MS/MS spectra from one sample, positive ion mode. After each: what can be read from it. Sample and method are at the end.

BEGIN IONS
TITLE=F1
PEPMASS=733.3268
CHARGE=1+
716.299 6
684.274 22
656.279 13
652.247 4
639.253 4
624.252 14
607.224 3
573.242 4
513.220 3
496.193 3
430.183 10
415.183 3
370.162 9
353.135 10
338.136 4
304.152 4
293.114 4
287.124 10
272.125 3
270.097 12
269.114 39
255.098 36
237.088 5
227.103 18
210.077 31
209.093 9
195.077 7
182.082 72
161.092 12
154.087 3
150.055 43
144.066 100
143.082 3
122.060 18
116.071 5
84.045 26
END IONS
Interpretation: Likely formula C30H45N5O15 ([M+NH4]+, ion C30H49N6O15+). Estimated probability 0.77. Elutes at 268 s.
Fragment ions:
716.299 = C30H46N5O15+ (NH3 lost)
684.274 = C29H42N5O14+ (CH7NO lost)
656.279 = C28H42N5O13+ (C2H7NO2 lost)
652.247 = C28H38N5O13+ (C2H11NO2 lost)
624.252 = C27H38N5O12+
573.242 = C24H37N4O12+
430.183 = C18H28N3O9+
370.162 = C16H24N3O7+
338.136 = C15H20N3O6+
270.097 = C12H16NO6+
269.114 = C12H17N2O5+
255.098 = C11H15N2O5+
210.077 = C10H12NO4+
209.093 = C10H13N2O3+
195.077 = C9H11N2O3+
182.082 = C9H12NO3+
161.092 = C6H13N2O3+
150.055 = C8H8NO2+
144.066 = C6H10NO3+
122.060 = C7H8NO+
116.071 = C5H10NO2+
84.045 = C4H6NO+

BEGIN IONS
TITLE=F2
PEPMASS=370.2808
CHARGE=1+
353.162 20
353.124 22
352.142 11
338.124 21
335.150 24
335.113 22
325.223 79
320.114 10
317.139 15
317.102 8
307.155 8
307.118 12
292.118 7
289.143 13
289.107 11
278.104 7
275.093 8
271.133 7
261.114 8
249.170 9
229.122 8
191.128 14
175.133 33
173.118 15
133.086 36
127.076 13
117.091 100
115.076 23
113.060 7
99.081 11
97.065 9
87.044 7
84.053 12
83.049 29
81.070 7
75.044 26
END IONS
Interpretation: Likely formula C17H36O7 ([M+NH4]+, ion C17H40NO7+). Estimated probability 0.90. Elutes at 271 s.
Fragment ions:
325.223 = C15H33O7+ (C2H7N lost)
191.128 = C9H19O4+
175.133 = C9H19O3+
173.118 = C9H17O3+
133.086 = C6H13O3+
127.076 = C7H11O2+
117.091 = C6H13O2+
115.076 = C6H11O2+
113.060 = C6H9O2+
99.081 = C6H11O+
97.065 = C6H9O+
87.044 = C4H7O2+
83.049 = C5H7O+
81.070 = C6H9+
75.044 = C3H7O2+

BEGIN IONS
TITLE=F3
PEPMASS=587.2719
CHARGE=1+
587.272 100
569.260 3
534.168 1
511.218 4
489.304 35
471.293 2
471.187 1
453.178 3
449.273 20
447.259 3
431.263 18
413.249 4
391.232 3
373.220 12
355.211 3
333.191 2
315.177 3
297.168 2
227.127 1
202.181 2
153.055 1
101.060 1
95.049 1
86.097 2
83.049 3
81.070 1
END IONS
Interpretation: By mass alone: 86.097 C5H12N+, 83.049 C5H7O+. Formula: undetermined. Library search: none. Elutes at 290 s.

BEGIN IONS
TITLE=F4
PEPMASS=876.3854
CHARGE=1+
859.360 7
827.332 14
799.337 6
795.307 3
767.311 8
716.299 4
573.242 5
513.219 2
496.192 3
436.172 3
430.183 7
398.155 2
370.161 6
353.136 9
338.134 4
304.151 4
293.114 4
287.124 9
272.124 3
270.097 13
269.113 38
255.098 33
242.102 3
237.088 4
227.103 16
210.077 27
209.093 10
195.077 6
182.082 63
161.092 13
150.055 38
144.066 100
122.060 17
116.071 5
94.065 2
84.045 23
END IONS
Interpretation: By mass alone: 161.092 C6H13N2O3+, 144.066 C6H10NO3+, 122.060 C7H8NO+, 84.045 C4H6NO+. Commonly read as 84.045 (glutamate or glutamine fragment), though other structures fit. Formula: undetermined. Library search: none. Elutes at 292 s.

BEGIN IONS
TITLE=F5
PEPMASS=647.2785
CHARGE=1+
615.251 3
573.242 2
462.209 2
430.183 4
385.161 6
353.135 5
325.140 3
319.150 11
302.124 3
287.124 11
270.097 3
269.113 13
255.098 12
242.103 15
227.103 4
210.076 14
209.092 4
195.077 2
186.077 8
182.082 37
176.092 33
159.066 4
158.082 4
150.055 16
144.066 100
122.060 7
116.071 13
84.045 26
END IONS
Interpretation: Candidate ion formulas, none certain: C27H43N4O14+, score 0.68. If right, neutral C27H42N4O14, [M+H]+. If C27H43N4O14+: fragments: 430.183 C18H28N3O9+, 385.161 C17H25N2O8+, 353.135 C16H21N2O7+, 319.150 C13H23N2O7+, 287.124 C12H19N2O6+, 269.113 C12H17N2O5+, 255.098 C11H15N2O5+, 242.103 C11H16NO5+, 227.103 C10H15N2O4+, 210.076 C10H12NO4+, 209.092 C10H13N2O3+, 186.077 C8H12NO4+, 182.082 C9H12NO3+, 176.092 C7H14NO4+, 159.066 C7H11O4+, 158.082 C7H12NO3+, 150.055 C8H8NO2+, 144.066 C6H10NO3+, 122.060 C7H8NO+, 116.071 C5H10NO2+, 84.045 C4H6NO+. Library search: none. Elutes at 297 s.

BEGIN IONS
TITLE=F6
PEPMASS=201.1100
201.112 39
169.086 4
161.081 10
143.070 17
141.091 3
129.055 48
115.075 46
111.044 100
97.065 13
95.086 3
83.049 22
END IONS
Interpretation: Likely formula C10H16O4 ([M+H]+, ion C10H17O4+). Estimated probability 0.80. Elutes at 299 s.
Fragment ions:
201.112 = precursor
169.086 = C9H13O3+ (CH4O lost)
161.081 = C7H13O4+ (C3H4 lost)
143.070 = C7H11O3+ (C3H6O lost)
129.055 = C6H9O3+ (C4H8O lost)
115.075 = C6H11O2+ (C4H6O2 lost)
111.044 = C6H7O2+ (C4H10O2 lost)
97.065 = C6H9O+
83.049 = C5H7O+

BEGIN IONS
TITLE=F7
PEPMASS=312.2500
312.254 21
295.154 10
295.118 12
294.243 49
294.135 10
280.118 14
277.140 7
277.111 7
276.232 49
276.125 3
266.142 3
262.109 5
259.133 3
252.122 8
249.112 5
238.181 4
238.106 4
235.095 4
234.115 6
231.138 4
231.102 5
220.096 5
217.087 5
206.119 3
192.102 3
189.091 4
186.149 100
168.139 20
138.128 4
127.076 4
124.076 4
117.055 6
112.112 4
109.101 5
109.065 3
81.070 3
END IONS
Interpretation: By mass alone: 109.101 C8H13+. Formula: undetermined. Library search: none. Elutes at 301 s.

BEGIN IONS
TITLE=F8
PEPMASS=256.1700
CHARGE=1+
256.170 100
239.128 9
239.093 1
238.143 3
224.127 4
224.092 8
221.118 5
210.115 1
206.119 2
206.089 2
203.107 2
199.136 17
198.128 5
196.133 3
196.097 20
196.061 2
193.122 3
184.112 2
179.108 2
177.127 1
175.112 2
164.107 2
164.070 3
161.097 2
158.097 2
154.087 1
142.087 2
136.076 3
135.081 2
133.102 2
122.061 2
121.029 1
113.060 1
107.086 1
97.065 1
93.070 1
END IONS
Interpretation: Tentative composition C17H22NO+. Elutes at 307 s.

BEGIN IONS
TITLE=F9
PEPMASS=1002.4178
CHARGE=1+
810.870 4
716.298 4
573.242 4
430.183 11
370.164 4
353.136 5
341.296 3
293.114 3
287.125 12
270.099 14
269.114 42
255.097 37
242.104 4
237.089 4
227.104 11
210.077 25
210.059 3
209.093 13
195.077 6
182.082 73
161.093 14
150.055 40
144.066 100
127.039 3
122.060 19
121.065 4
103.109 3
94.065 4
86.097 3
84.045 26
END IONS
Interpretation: By mass alone: 161.093 C6H13N2O3+, 144.066 C6H10NO3+, 122.060 C7H8NO+, 84.045 C4H6NO+. Commonly read as 84.045 (glutamate or glutamine fragment), though other structures fit. Formula: undetermined. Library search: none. Elutes at 311 s.

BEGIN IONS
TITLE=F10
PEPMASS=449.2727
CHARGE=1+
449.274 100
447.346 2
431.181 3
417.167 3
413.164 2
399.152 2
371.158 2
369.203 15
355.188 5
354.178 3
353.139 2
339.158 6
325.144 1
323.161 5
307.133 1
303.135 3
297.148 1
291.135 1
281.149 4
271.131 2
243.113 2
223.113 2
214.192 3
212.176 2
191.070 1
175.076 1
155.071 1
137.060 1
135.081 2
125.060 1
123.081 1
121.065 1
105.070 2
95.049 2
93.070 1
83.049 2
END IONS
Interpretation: By mass alone: 155.071 C8H11O3+, 137.060 C8H9O2+, 135.081 C9H11O+, 125.060 C7H9O2+, 123.081 C8H11O+, 121.065 C8H9O+, 105.070 C8H9+, 95.049 C6H7O+, 93.070 C7H9+, 83.049 C5H7O+. Formula: undetermined. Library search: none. Elutes at 312 s.

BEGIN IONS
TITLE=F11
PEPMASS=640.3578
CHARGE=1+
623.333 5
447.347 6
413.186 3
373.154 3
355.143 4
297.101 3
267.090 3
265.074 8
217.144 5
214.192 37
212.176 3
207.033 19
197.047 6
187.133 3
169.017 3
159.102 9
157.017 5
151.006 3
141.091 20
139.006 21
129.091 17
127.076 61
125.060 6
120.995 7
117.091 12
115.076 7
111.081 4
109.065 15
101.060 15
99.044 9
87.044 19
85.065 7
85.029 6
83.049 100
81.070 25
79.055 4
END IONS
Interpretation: Tentative composition C26H58NO14S+. Estimated probability 0.61. Elutes at 321 s.
Fragment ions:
623.333 = C26H55O14S+ (NH3 lost)
217.144 = C11H21O4+
207.033 = C7H11O5S+
159.102 = C8H15O3+
157.017 = C3H9O5S+
141.091 = C8H13O2+
139.006 = C3H7O4S+
129.091 = C7H13O2+
127.076 = C7H11O2+
125.060 = C7H9O2+
120.995 = C3H5O3S+
117.091 = C6H13O2+
115.076 = C6H11O2+
111.081 = C7H11O+
109.065 = C7H9O+
101.060 = C5H9O2+
99.044 = C5H7O2+
87.044 = C4H7O2+
85.065 = C5H9O+
85.029 = C4H5O2+
83.049 = C5H7O+
81.070 = C6H9+

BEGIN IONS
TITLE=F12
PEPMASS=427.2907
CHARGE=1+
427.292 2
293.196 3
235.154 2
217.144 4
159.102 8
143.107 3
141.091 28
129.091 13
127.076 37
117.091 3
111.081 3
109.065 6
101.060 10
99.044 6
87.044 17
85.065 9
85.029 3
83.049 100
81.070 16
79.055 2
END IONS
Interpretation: Likely formula C20H42O9 ([M+H]+, ion C20H43O9+). Estimated probability 0.80. Elutes at 321 s.
Structure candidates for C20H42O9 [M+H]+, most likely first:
CC(O)COCC(COCC(C)O)(COCC(C)O)COCC(C)OCC(C)O 0.44
CC(O)COCC(CO)(COCC(C)OCC(C)O)COCC(C)OCC(C)O 0.18
other 0.38
Fragment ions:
427.292 = precursor
159.102 = C8H15O3+
141.091 = C8H13O2+
129.091 = C7H13O2+
127.076 = C7H11O2+
109.065 = C7H9O+
101.060 = C5H9O2+
99.044 = C5H7O2+
87.044 = C4H7O2+
85.065 = C5H9O+
83.049 = C5H7O+
81.070 = C6H9+

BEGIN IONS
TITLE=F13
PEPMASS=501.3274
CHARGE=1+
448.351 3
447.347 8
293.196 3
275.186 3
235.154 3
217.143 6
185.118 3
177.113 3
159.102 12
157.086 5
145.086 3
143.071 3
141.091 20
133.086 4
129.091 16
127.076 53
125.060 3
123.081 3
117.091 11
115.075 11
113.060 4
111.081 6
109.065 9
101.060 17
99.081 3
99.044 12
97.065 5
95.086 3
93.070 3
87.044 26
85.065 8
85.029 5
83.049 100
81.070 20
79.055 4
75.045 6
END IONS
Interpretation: By mass alone: 159.102 C8H15O3+, 141.091 C8H13O2+, 129.091 C7H13O2+, 127.076 C7H11O2+, 117.091 C6H13O2+, 115.075 C6H11O2+, 111.081 C7H11O+, 109.065 C7H9O+, 101.060 C5H9O2+, 99.044 C5H7O2+, 87.044 C4H7O2+, 85.065 C5H9O+, 83.049 C5H7O+, 81.070 C6H9+, 75.045 C3H7O2+. Candidate ion formulas, none certain: C23H49O11+, score 0.38. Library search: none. Elutes at 326 s.

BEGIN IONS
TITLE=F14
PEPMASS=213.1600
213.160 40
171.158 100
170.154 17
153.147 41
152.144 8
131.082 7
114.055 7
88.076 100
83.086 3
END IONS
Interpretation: Composition C11H21N2O2+; not identified further. This scan alone may not settle the call. Elutes at 328 s.

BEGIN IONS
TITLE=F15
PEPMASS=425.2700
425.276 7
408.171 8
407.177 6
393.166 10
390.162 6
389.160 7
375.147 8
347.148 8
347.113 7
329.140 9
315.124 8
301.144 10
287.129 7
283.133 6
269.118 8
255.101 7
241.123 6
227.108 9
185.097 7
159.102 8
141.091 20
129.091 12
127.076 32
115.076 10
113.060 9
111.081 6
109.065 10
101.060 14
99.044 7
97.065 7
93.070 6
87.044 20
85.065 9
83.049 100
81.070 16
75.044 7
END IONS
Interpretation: By mass alone: 159.102 C8H15O3+, 141.091 C8H13O2+, 129.091 C7H13O2+, 127.076 C7H11O2+, 115.076 C6H11O2+, 113.060 C6H9O2+, 111.081 C7H11O+, 109.065 C7H9O+, 101.060 C5H9O2+, 99.044 C5H7O2+, 97.065 C6H9O+, 93.070 C7H9+, 87.044 C4H7O2+, 85.065 C5H9O+, 83.049 C5H7O+, 81.070 C6H9+, 75.044 C3H7O2+. Candidate ion formulas, none certain: C27H37O4+, score 0.41. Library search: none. Elutes at 330 s.

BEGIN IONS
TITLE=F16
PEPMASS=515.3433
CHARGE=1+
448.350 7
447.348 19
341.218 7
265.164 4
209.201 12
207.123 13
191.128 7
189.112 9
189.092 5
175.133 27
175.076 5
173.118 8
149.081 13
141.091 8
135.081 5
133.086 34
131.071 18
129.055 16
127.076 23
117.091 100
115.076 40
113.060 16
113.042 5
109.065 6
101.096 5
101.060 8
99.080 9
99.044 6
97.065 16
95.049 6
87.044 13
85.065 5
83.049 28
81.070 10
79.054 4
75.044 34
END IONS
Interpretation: Tentative composition C24H51O11+. Estimated probability 0.61. Elutes at 345 s.
Fragment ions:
341.218 = C15H33O8+
265.164 = C12H25O6+
207.123 = C9H19O5+
191.128 = C9H19O4+
189.112 = C9H17O4+
189.092 = C12H13O2+
175.133 = C9H19O3+
175.076 = C11H11O2+
173.118 = C9H17O3+
149.081 = C6H13O4+
141.091 = C8H13O2+
135.081 = C9H11O+
133.086 = C6H13O3+
131.071 = C6H11O3+
129.055 = C6H9O3+
127.076 = C7H11O2+
117.091 = C6H13O2+
115.076 = C6H11O2+
113.060 = C6H9O2+
109.065 = C7H9O+
101.096 = C6H13O+
101.060 = C5H9O2+
99.080 = C6H11O+
99.044 = C5H7O2+
97.065 = C6H9O+
95.049 = C6H7O+
87.044 = C4H7O2+
85.065 = C5H9O+
83.049 = C5H7O+
81.070 = C6H9+
79.054 = C6H7+
75.044 = C3H7O2+

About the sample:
Source given for the study: environmental samples
Mass spectrometer: Q Exactive
Study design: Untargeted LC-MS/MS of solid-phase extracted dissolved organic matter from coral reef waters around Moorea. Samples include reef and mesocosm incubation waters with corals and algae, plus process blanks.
Extract: solid-phase extraction (PPL)
Setting: coral reef, Moorea
Material: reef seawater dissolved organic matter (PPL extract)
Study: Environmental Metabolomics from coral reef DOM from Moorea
